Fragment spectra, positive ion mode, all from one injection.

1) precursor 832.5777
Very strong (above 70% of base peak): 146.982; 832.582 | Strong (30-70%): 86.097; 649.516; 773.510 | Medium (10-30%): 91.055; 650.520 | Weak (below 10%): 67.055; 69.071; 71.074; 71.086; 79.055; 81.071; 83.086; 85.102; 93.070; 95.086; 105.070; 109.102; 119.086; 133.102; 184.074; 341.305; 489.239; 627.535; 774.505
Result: Ion C46H84NNaO8P+, likely [M+Na]+ of C46H84NO8P; structure open. Likely class: Glycerophospholipids. Estimated probability 0.85. Observed at 8.8 min.
Annotated peaks: 832.582: C46H84NNaO8P+ precursor; 774.505: C42H74NNaO8P+ loss of C4H10; 773.510: C43H75NaO8P+ loss of C3H9N; 341.305: C21H41O3+; 146.982: C2H5NaO4P+; 133.102: C10H13+; 119.086: C9H11+; 109.102: C8H13+; 105.070: C8H9+; 95.086: C7H11+; 93.070: C7H9+; 91.055: C7H7+; 86.097: C5H12N+; 85.102: C6H13+; 83.086: C6H11+; 81.071: C6H9+; 79.055: C6H7+; 71.086: C5H11+; 69.071: C5H9+; 67.055: C5H7+

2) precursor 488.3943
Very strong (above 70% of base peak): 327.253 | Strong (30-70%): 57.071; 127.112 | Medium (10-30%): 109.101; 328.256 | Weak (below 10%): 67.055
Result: Best ion formula, uncertain: C27H54NO6+. Observed at 9.0 min.
Annotated peaks: 327.253: C19H35O4+; 127.112: C8H15O+; 109.101: C8H13+; 67.055: C5H7+; 57.071: C4H9+

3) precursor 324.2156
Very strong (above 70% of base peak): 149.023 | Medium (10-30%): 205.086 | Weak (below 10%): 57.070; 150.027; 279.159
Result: Tentatively 2-O-(3-methylbutyl) 1-O-pentyl benzene-1,2-dicarboxylate, CCCCCOC(=O)c1ccccc1C(=O)OCCC(C)C or a related isomer (C18H26O4, [M+NH4]+). Likely class: Benzene and substituted derivatives. Estimated probability 0.51. Observed at 8.6 min.
Annotated peaks: 149.023: C8H5O3+

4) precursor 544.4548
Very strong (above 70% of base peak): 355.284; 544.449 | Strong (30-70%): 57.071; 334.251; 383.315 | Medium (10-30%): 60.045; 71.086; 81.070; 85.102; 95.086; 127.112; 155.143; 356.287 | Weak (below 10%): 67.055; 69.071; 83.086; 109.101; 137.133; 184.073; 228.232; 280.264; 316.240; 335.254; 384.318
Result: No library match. Candidate ion formulas, none certain: C31H62NO6+ (score 0.56, explains 82%). Under C31H62NO6+: fragment formulas: 383.315 C23H43O4+, 355.284 C21H39O4+, 155.143 C10H19O+, 137.133 C10H17+, 127.112 C8H15O+, 109.101 C8H13+, 95.086 C7H11+, 85.102 C6H13+, 81.070 C6H9+, 71.086 C5H11+, 69.071 C5H9+, 67.055 C5H7+, 57.071 C4H9+. Observed at 8.9 min.

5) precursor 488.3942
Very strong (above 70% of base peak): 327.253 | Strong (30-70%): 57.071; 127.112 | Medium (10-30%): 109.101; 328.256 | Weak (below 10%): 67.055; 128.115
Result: Best ion formula, uncertain: C27H54NO6+. Observed at 8.7 min.
Annotated peaks: 327.253: C19H35O4+; 127.112: C8H15O+; 109.101: C8H13+; 67.055: C5H7+; 57.071: C4H9+

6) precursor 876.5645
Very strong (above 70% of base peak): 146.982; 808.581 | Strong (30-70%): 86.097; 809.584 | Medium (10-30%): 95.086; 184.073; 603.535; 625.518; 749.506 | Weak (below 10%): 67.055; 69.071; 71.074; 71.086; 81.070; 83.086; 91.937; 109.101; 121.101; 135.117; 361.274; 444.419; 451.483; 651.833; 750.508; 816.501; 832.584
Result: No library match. No confident formula. Small ions: 95.086 C7H11+, 86.097 C5H12N+, 81.070 C6H9+, 67.055 C5H7+. Observed at 8.9 min.

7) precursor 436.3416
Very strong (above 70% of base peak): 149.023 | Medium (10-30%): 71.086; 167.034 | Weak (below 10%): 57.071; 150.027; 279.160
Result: Ion C26H46NO4+, likely [M+NH4]+ of C26H42O4; structure open. Likely class: Benzene and substituted derivatives. Estimated probability 0.93. Observed at 8.6 min.
Possible structures for C26H42O4 [M+NH4]+ (probability): Dinonyl phthalate, CCCCCCCCCOC(=O)c1ccccc1C(=O)OCCCCCCCCC, p=0.11; Octyl decyl phthalate, CCCCCCCCCCOC(=O)c1ccccc1C(=O)OCCCCCCCC, p=0.05; 1-O-heptyl 2-O-undecyl benzene-1,2-dicarboxylate, CCCCCCCCCCCOC(=O)c1ccccc1C(=O)OCCCCCCC, p=0.04; bis(2-ethylheptyl) benzene-1,2-dicarboxylate, CCCCCC(CC)COC(=O)c1ccccc1C(=O)OCC(CC)CCCCC, p=0.03; something else, p=0.77
Annotated peaks: 279.160: C16H23O4+; 167.034: C8H7O4+; 149.023: C8H5O3+; 71.086: C5H11+; 57.071: C4H9+

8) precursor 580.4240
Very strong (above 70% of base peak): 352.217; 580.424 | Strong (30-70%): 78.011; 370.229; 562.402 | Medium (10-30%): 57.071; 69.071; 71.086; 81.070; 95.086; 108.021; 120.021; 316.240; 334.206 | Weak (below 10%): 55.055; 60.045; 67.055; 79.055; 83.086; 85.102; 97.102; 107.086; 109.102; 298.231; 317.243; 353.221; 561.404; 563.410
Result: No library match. No confident formula. Small ions: 109.102 C8H13+, 97.102 C7H13+, 95.086 C7H11+, 85.102 C6H13+, 83.086 C6H11+, 81.070 C6H9+, 71.086 C5H11+, 69.071 C5H9+, 67.055 C5H7+, 57.071 C4H9+. Observed at 8.7 min.

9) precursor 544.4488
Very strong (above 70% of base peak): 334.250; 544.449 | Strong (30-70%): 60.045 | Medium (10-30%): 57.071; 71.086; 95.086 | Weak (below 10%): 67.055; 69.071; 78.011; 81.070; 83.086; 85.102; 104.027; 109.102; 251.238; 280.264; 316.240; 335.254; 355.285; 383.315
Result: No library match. Candidate ion formulas, none certain: C31H63NO4P+ (score 0.77, explains 95%). Top candidate: [M+H]+ of C31H62NO4P. Under C31H63NO4P+: peaks explained: 334.250 C17H37NO3P+, 109.102 C8H13+, 95.086 C7H11+, 85.102 C6H13+, 83.086 C6H11+, 81.070 C6H9+, 71.086 C5H11+, 69.071 C5H9+, 67.055 C5H7+, 60.045 C2H6NO+, 57.071 C4H9+. Observed at 8.4 min.

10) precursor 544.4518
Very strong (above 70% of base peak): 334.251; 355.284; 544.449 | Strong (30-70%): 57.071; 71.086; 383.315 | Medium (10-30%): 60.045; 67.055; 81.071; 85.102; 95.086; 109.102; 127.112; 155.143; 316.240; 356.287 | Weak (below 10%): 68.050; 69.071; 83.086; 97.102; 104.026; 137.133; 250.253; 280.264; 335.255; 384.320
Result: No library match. No confident formula. Small ions: 109.102 C8H13+, 95.086 C7H11+, 85.102 C6H13+, 81.071 C6H9+, 71.086 C5H11+, 69.071 C5H9+, 67.055 C5H7+, 60.045 C2H6NO+, 57.071 C4H9+. Observed at 8.7 min.

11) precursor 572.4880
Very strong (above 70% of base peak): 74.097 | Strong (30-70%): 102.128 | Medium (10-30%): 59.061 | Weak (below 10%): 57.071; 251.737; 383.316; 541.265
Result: Composition C33H66NO6+; not identified further. Likely class: Glycerolipids. A better scan would help confirm this. Estimated probability 0.96. Observed at 8.5 min.
Annotated peaks: 383.316: C23H43O4+; 57.071: C4H9+

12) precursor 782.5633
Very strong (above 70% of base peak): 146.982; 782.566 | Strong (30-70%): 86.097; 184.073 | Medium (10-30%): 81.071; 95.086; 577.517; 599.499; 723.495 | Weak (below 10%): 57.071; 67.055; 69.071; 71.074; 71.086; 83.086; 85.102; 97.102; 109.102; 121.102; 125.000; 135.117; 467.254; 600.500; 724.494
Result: Ion C42H82NNaO8P+, likely [M+Na]+ of C42H82NO8P; structure open. Estimated probability 0.73. Observed at 8.7 min.
Annotated peaks: 782.566: C42H82NNaO8P+ precursor; 724.494: C38H72NNaO8P+ loss of C4H10; 723.495: C39H73NaO8P+ loss of C3H9N; 146.982: C2H5NaO4P+; 109.102: C8H13+; 95.086: C7H11+; 86.097: C5H12N+; 85.102: C6H13+; 83.086: C6H11+; 81.071: C6H9+; 71.086: C5H11+; 69.071: C5H9+; 67.055: C5H7+; 57.071: C4H9+

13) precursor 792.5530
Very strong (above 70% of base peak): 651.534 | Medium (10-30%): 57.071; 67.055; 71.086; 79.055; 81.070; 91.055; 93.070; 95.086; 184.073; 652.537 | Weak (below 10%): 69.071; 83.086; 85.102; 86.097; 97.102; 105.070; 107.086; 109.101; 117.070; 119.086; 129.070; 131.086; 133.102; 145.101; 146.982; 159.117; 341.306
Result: Composition C45H79NO8P+; not identified further. Likely class: Glycerophospholipids. Estimated probability 0.99. Observed at 8.9 min.
Annotated peaks: 184.073: C5H15NO4P+; 145.101: C11H13+; 131.086: C10H11+; 119.086: C9H11+; 117.070: C9H9+; 109.101: C8H13+; 107.086: C8H11+; 105.070: C8H9+; 97.102: C7H13+; 95.086: C7H11+; 93.070: C7H9+; 91.055: C7H7+; 86.097: C5H12N+; 85.102: C6H13+; 83.086: C6H11+; 81.070: C6H9+; 79.055: C6H7+; 71.086: C5H11+; 69.071: C5H9+; 67.055: C5H7+; 57.071: C4H9+

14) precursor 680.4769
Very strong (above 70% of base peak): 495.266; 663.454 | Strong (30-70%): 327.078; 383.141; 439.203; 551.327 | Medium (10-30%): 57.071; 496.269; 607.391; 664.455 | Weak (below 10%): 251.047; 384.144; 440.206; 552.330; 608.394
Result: [M+NH4]+ of C42H63O4P, probably Tris(2,4-di-tert-butylphenyl)phosphate, CC(C)(C)c1ccc(OP(=O)(Oc2ccc(C(C)(C)C)cc2C(C)(C)C)Oc2ccc(C(C)(C)C)cc2C(C)(C)C)c(C(C)(C)C)c1. Likely class: Organic phosphoric acids and derivatives. Estimated probability 0.86. Observed at 9.1 min.
Possible structures for C42H63O4P [M+NH4]+ (probability): Tris(2,4-di-tert-butylphenyl)phosphate, CC(C)(C)c1ccc(OP(=O)(Oc2ccc(C(C)(C)C)cc2C(C)(C)C)Oc2ccc(C(C)(C)C)cc2C(C)(C)C)c(C(C)(C)C)c1, p=0.86; something else, p=0.14
Annotated peaks: 663.454: C42H64O4P+ loss of NH3; 607.391: C38H56O4P+ loss of C4H11N; 551.327: C34H48O4P+; 495.266: C30H40O4P+; 439.203: C26H32O4P+; 383.141: C22H24O4P+; 327.078: C18H16O4P+; 57.071: C4H9+ from *C(C)(C)C

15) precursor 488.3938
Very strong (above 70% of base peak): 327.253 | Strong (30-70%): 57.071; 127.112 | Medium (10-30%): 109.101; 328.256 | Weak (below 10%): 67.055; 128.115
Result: Best ion formula, uncertain: C27H54NO6+. Observed at 8.9 min.
Annotated peaks: 327.253: C19H35O4+; 127.112: C8H15O+; 109.101: C8H13+; 67.055: C5H7+; 57.071: C4H9+

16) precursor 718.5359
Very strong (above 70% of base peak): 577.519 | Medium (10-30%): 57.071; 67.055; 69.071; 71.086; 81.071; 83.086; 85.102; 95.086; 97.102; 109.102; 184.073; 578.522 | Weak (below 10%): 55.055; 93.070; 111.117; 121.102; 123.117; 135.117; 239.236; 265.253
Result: Composition C39H77NO8P+; not identified further. Likely class: Glycerophospholipids. A better scan would help confirm this. Estimated probability 0.95. Observed at 9.1 min.
Annotated peaks: 577.519: C37H69O4+; 184.073: C5H15NO4P+; 109.102: C8H13+; 97.102: C7H13+; 95.086: C7H11+; 85.102: C6H13+; 83.086: C6H11+; 81.071: C6H9+; 71.086: C5H11+; 69.071: C5H9+; 67.055: C5H7+; 57.071: C4H9+; 55.055: C4H7+

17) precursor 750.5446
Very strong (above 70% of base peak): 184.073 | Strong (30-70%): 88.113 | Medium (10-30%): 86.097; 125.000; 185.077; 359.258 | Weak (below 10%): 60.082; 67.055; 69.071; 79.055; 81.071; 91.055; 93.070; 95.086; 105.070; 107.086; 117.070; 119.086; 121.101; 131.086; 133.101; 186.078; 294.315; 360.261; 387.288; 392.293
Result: Best ion formula, uncertain: C43H77NO7P+. Likely class: Glycerophospholipids. Estimated probability 0.87. Observed at 8.9 min.
Annotated peaks: 392.293: C20H43NO4P+; 359.258: C23H35O3+; 184.073: C5H15NO4P+; 125.000: C2H6O4P+; 119.086: C9H11+; 95.086: C7H11+; 93.070: C7H9+; 91.055: C7H7+; 88.113: C5H14N+; 86.097: C5H12N+; 81.071: C6H9+; 79.055: C6H7+; 67.055: C5H7+

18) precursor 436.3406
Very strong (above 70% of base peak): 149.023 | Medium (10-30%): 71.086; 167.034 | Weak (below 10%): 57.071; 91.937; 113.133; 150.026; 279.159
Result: Ion C26H46NO4+, likely [M+NH4]+ of C26H42O4; structure open. Likely class: Benzene and substituted derivatives. Estimated probability 0.93. Observed at 8.9 min.
Possible structures for C26H42O4 [M+NH4]+ (probability): Dinonyl phthalate, CCCCCCCCCOC(=O)c1ccccc1C(=O)OCCCCCCCCC, p=0.11; Octyl decyl phthalate, CCCCCCCCCCOC(=O)c1ccccc1C(=O)OCCCCCCCC, p=0.05; 1-O-heptyl 2-O-undecyl benzene-1,2-dicarboxylate, CCCCCCCCCCCOC(=O)c1ccccc1C(=O)OCCCCCCC, p=0.04; bis(2-ethylheptyl) benzene-1,2-dicarboxylate, CCCCCC(CC)COC(=O)c1ccccc1C(=O)OCC(CC)CCCCC, p=0.03; something else, p=0.77
Annotated peaks: 279.159: C16H23O4+; 167.034: C8H7O4+; 149.023: C8H5O3+; 71.086: C5H11+; 57.071: C4H9+

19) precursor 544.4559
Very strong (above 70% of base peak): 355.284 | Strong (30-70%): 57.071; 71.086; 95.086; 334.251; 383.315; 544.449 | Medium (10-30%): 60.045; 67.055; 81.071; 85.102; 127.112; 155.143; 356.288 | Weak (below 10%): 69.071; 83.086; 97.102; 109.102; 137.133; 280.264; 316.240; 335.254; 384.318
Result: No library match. Candidate ion formulas, none certain: C31H62NO6+ (score 0.75, explains 81%). Under C31H62NO6+: peaks explained: 383.315 C23H43O4+, 355.284 C21H39O4+, 155.143 C10H19O+, 137.133 C10H17+, 127.112 C8H15O+, 109.102 C8H13+, 95.086 C7H11+, 85.102 C6H13+, 81.071 C6H9+, 71.086 C5H11+, 69.071 C5H9+, 67.055 C5H7+, 57.071 C4H9+. Observed at 9.0 min.

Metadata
Organism or sample type: Homo sapiens
Preparation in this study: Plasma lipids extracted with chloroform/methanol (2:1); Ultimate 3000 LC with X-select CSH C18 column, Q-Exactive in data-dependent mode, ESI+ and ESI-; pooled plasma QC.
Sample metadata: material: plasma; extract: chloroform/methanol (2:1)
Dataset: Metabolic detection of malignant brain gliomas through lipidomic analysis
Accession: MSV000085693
